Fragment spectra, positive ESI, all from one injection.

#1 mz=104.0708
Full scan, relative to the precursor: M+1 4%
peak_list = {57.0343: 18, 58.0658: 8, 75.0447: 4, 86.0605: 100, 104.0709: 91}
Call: Tentatively 3-aminoisobutanoic acid, CC(CN)C(=O)O or a related isomer (C4H9NO2, [M+H]+). (p = 0.70). RT = 3.8 min Energy setting: 35.
Fragment ions: 57.0343 C3H5O+ (CH5NO lost); 58.0658 C3H8N+ (CH2O2 lost); 75.0447 C3H7O2+ (CH3N lost); 86.0605 C4H8NO+ (H2O lost); 104.0709 precursor
Candidates for C4H9NO2 [M+H]+, with the chance of each: 40% 3-aminoisobutanoic acid, CC(CN)C(=O)O; 60% other

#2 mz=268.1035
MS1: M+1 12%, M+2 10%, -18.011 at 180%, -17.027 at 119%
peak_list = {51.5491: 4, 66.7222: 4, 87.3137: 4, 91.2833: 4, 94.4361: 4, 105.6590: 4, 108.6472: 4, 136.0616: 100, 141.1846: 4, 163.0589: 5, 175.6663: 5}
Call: Composition C10H14N5O4+; not identified further. (p = 0.95). RT = 3.6 min Energy setting: 35.
Fragment ions: 136.0616 C5H6N5+ (C5H8O4 lost)
Candidates for C10H13N5O4 [M+H]+, with the chance of each: 22% Adenosine, Nc1ncnc2c1ncn2C1OC(CO)C(O)C1O; 78% other

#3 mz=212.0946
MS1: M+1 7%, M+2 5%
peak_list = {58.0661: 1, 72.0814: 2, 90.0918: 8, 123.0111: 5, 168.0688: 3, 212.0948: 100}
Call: Composition C7H18NO4S+; not identified further. Likely class: Organic sulfonic acids and derivatives. (p = 1.00). RT = 3.6 min Energy setting: 35.
Fragment ions: 58.0661 C3H8N+ (C4H10O4S lost); 72.0814 C4H10N+ (C3H8O4S lost); 90.0918 C4H12NO+ (C3H6O3S lost); 123.0111 C3H7O3S+ (C4H11NO lost); 168.0688 C5H14NO3S+ (C2H4O lost); 212.0948 precursor
Candidates for C7H17NO4S [M+H]+, with the chance of each: 30% C[N+](C)(CCO)CCCS(=O)(=O)[O-]; 70% other

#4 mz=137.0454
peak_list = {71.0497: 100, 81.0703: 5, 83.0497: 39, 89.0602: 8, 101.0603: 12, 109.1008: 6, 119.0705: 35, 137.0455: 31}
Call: Ion formula probably C5H5N4O+. May be an in-source fragment. Some main peaks are unassigned, so the spectrum may be mixed. The spectrum may be mixed. RT = 3.9 min Energy setting: 35.

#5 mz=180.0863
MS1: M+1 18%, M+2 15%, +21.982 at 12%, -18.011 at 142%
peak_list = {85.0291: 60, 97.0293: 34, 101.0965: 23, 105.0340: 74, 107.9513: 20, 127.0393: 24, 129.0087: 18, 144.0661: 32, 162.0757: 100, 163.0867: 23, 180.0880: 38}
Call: Tentatively Glucosamine, NC1C(O)OC(CO)C(O)C1O or a related isomer (C6H13NO5, [M+H]+). Likely class: Organooxygen compounds. (p = 0.59). RT = 3.7 min Energy setting: 35.
Fragment ions: 85.0291 C4H5O2+ (C2H9NO3 lost); 97.0293 C5H5O2+ (CH9NO3 lost); 127.0393 C6H7O3+ (2 H2O + NH3 lost); 144.0661 C6H10NO3+ (2 H2O lost); 162.0757 C6H12NO4+ (H2O lost); 180.0880 precursor
Candidates for C6H13NO5 [M+H]+, with the chance of each: 22% Glucosamine, NC1C(O)OC(CO)C(O)C1O; 20% 6-(aminomethyl)oxane-2,3,4,5-tetrol, NCC1OC(O)C(O)C(O)C1O; 10% 3-amino-3-deoxy-glucopyranose, NC1C(O)C(O)OC(CO)C1O; 9% 2-amino-6-(hydroxymethyl)oxane-3,4,5-triol, NC1OC(CO)C(O)C(O)C1O; 7% 2-amino-3,4,5,6-tetrahydroxyhexanal, NC(C=O)C(O)C(O)C(O)CO; 32% other

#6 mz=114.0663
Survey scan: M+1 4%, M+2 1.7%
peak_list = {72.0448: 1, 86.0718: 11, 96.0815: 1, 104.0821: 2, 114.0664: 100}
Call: Likely Creatinine, CN1CC(=O)NC1=N (C4H7N3O, [M+H]+). (p = 0.71). RT = 3.6 min Energy setting: 35.
Fragment ions: 72.0448 C3H6NO+ (CH2N2 lost); 86.0718 C3H8N3+ (CO lost); 114.0664 precursor
Candidates, with the chance of each: 71% Creatinine, CN1CC(=O)NC1=N as [M+H]+; 5% Creatine, CN(CC(=O)O)C(=N)N as [M+H-H2O]+; 24% other

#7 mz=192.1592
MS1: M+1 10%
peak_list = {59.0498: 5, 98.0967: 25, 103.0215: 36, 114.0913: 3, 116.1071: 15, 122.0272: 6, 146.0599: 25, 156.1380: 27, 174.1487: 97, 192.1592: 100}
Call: Likely Triisopropanolamine, CC(O)CN(CC(C)O)CC(C)O (C9H21NO3, [M+H]+). Likely class: Organonitrogen compounds. (p = 0.84). RT = 3.6 min Energy setting: 35.
Fragment ions: 59.0498 C3H7O+ (C6H15NO2 lost); 98.0967 C6H12N+ (C3H10O3 lost); 116.1071 C6H14NO+ (C3H8O2 lost); 156.1380 C9H18NO+ (2 H2O lost); 174.1487 C9H20NO2+ (H2O lost); 192.1592 precursor
Candidates for C9H21NO3 [M+H]+, with the chance of each: 84% Triisopropanolamine, CC(O)CN(CC(C)O)CC(C)O; 16% other

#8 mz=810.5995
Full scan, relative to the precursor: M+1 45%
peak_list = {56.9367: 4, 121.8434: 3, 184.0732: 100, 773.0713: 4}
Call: Ion C46H85NO8P+, likely [M+H]+ of C46H84NO8P; structure open. Likely class: Glycerophospholipids. (p = 0.88). RT = 3.7 min Energy setting: 35.
Fragment ions: 184.0732 C5H15NO4P+

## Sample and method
Organism: Mus musculus
MS platform: Thermo Q Exactive Orbitrap
This injection: genotype: wild type dam; health: normal pregnancy (euglycemic); treatment: 13C-glucose infusion of dam for 3 hours; material: maternal serum; time: embryonic day 15; chromatography: HILIC; SeQuant ZIC-HILIC (150 x 2.1mm,5um)
Dataset: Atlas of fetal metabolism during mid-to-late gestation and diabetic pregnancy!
